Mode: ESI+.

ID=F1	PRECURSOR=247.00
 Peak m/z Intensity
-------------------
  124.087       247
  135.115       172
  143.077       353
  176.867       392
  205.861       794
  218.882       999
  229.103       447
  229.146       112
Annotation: Reads as inorganic or metal-containing ion. This scan alone may not settle the call. RT 16.4 min.

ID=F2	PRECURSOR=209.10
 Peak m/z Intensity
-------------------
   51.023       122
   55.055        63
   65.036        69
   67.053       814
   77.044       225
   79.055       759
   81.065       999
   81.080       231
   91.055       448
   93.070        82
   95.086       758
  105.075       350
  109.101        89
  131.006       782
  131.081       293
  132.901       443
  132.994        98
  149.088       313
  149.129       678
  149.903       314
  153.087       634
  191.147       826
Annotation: Reads as inorganic or metal-containing ion. This scan alone may not settle the call. RT 16.4 min.

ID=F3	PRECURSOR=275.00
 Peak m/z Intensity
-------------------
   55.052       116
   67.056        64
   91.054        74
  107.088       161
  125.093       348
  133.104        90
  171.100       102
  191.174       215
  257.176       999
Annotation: Reads as inorganic or metal-containing ion. This scan alone may not settle the call. RT 16.4 min.

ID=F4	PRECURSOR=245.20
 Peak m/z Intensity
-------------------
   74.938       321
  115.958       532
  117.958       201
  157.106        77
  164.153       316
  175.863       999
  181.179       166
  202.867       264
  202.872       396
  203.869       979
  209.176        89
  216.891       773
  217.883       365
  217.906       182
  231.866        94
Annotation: Reads as inorganic or metal-containing ion. This scan alone may not settle the call. RT 16.4 min.

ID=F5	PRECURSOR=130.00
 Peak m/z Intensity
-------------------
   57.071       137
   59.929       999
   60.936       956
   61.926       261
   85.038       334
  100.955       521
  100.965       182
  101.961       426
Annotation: Reads as inorganic or metal-containing ion. RT 16.4 min.

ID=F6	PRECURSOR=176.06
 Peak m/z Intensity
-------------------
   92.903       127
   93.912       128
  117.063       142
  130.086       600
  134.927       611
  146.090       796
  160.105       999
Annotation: Reads as inorganic or metal-containing ion. This scan alone may not settle the call. RT 16.4 min.

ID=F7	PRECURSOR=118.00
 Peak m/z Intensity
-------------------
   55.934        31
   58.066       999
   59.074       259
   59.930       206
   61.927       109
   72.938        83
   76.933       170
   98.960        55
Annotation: Reads as inorganic or metal-containing ion. This scan alone may not settle the call. RT 16.4 min.

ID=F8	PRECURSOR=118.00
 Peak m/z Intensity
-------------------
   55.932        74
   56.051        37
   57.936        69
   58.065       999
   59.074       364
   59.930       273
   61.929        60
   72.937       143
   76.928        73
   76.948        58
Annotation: Reads as inorganic or metal-containing ion. This scan alone may not settle the call. RT 16.4 min.

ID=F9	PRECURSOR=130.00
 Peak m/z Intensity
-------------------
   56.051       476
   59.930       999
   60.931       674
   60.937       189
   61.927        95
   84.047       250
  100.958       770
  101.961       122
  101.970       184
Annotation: Reads as inorganic or metal-containing ion. RT 16.4 min.

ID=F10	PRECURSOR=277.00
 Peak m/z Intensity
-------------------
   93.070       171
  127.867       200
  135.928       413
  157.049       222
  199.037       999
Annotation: Reads as inorganic or metal-containing ion. This scan alone may not settle the call. RT 16.4 min.

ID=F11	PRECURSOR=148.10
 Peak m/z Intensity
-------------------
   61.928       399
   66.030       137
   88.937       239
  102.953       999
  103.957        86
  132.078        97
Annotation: Reads as inorganic or metal-containing ion. This scan alone may not settle the call. RT 16.4 min.

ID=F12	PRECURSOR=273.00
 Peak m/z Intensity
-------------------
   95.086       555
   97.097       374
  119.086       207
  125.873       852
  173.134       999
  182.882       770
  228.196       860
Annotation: Reads as inorganic or metal-containing ion. This scan alone may not settle the call. RT 16.4 min.

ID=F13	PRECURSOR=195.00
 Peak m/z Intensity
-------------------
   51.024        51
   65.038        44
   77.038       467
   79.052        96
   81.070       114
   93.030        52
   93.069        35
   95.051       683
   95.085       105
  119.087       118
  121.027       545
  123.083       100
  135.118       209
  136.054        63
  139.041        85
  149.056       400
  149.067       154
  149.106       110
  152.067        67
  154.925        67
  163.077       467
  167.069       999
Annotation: Unassigned. RT 16.4 min.

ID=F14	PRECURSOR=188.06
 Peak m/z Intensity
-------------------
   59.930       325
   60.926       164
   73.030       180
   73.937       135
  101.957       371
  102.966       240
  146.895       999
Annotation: Reads as inorganic or metal-containing ion. RT 16.4 min.

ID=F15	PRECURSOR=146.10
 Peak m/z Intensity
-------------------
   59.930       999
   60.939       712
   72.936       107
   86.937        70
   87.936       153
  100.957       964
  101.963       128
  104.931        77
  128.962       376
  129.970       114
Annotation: Reads as inorganic or metal-containing ion. RT 16.4 min.

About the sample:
Organism or sample type: Mus musculus
MS platform: ABI Sciex 5600 TripleTOF
Preparation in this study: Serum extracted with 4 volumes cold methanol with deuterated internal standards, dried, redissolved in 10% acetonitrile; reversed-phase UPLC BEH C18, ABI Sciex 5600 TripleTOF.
Genotype: Ahr knockout (Ahr-/-)
Material: serum
Treatment: none (chow diet)
Sample: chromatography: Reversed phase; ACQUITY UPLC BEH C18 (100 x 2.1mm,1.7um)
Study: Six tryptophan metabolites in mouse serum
